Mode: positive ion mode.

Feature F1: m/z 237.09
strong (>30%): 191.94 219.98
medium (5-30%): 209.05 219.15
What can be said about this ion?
Tentative composition C11H13N2O4+. This spectrum alone may not be enough to confirm it. tR 3589 s. Collision energy 35.

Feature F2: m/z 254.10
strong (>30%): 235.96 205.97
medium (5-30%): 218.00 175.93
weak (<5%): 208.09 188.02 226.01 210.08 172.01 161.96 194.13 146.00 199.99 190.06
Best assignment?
Tentative composition C12H16NO5+. This spectrum alone may not be enough to confirm it. tR 3619 s. Collision energy 35.

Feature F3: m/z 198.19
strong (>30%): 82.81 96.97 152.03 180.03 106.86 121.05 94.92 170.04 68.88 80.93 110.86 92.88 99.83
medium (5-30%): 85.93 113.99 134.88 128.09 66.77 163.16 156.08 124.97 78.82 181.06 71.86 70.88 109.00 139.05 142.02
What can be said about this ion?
Tentative composition C12H24NO+. This spectrum alone may not be enough to confirm it. tR 3622 s. Collision energy 35.

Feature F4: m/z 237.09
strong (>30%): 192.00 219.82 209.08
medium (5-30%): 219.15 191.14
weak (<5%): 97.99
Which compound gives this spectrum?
Tentative composition C11H13N2O4+. This spectrum alone may not be enough to confirm it. tR 3626 s. Collision energy 35.

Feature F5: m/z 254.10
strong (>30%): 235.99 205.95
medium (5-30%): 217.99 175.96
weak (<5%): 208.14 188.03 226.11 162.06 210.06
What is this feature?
Tentative composition C12H16NO5+. This spectrum alone may not be enough to confirm it. tR 3645 s. Collision energy 35.

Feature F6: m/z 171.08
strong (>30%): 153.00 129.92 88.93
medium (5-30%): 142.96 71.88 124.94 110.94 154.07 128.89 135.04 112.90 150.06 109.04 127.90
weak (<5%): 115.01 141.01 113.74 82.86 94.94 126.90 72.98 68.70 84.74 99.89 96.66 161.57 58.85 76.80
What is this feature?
Tentative composition C7H11N2O3+. This spectrum alone may not be enough to confirm it. tR 3658 s. Collision energy 35.

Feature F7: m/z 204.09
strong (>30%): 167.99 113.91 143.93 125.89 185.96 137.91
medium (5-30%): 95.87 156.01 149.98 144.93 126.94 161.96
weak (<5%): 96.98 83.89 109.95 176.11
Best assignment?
Tentative composition C8H14NO5+. This spectrum alone may not be enough to confirm it. tR 3664 s. Collision energy 35.

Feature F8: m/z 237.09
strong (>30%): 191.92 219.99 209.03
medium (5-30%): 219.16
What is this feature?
Tentative composition C11H13N2O4+. This spectrum alone may not be enough to confirm it. tR 3670 s. Collision energy 35.

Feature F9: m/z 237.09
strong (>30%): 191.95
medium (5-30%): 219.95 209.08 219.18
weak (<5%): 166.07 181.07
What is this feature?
Tentative composition C11H13N2O4+. This spectrum alone may not be enough to confirm it. tR 3699 s. Collision energy 35.

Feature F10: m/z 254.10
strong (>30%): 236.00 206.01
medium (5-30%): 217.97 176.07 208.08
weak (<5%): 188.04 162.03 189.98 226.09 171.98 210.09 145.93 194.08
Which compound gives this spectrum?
Tentative composition C12H16NO5+. This spectrum alone may not be enough to confirm it. tR 3702 s. Collision energy 35.

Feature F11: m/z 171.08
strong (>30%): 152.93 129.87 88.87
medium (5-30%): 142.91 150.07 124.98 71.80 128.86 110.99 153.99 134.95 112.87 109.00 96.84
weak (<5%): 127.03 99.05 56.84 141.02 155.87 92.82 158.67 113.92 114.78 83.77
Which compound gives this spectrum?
Tentative composition C7H11N2O3+. This spectrum alone may not be enough to confirm it. tR 3729 s. Collision energy 35.

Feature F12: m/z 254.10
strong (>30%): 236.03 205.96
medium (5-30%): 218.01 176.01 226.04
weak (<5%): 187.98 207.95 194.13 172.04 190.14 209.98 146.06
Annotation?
Tentative composition C12H16NO5+. This spectrum alone may not be enough to confirm it. tR 3735 s. Collision energy 35.

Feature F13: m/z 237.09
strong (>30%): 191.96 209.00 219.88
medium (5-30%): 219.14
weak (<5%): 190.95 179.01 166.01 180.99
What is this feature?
Tentative composition C11H13N2O4+. This spectrum alone may not be enough to confirm it. tR 3740 s. Collision energy 35.

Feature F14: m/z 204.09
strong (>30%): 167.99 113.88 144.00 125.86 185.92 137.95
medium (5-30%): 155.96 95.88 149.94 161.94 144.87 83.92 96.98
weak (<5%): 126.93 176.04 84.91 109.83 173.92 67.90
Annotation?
Tentative composition C8H14NO5+. This spectrum alone may not be enough to confirm it. tR 3759 s. Collision energy 35.

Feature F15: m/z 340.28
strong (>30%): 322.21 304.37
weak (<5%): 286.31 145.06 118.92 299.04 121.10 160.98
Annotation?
Tentative composition C20H38NO3+. This spectrum alone may not be enough to confirm it. tR 3770 s. Collision energy 35.

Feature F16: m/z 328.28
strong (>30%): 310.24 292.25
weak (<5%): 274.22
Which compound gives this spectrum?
Tentative composition C19H38NO3+. This spectrum alone may not be enough to confirm it. tR 3791 s. Collision energy 35.

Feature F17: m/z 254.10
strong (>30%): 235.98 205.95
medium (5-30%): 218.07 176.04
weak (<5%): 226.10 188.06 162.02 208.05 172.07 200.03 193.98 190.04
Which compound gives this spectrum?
Tentative composition C12H16NO5+. This spectrum alone may not be enough to confirm it. tR 3796 s. Collision energy 35.

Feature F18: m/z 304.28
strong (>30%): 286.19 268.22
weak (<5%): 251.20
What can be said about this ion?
Tentative composition C17H38NO3+. This spectrum alone may not be enough to confirm it. tR 3851 s. Collision energy 35.

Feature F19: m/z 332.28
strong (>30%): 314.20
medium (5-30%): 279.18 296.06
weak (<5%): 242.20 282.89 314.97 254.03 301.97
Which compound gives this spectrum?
Tentative composition C18H38NO4+. This spectrum alone may not be enough to confirm it. tR 3856 s. Collision energy 35.

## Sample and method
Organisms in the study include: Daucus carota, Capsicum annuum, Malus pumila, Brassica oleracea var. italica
MS platform: LTQ-FT (Thermo Fisher Scientific)
Sample metadata: isolate: KDRI2022_SE62_KP012; tissue: peeled bulb; organism: Allium cepa
Title: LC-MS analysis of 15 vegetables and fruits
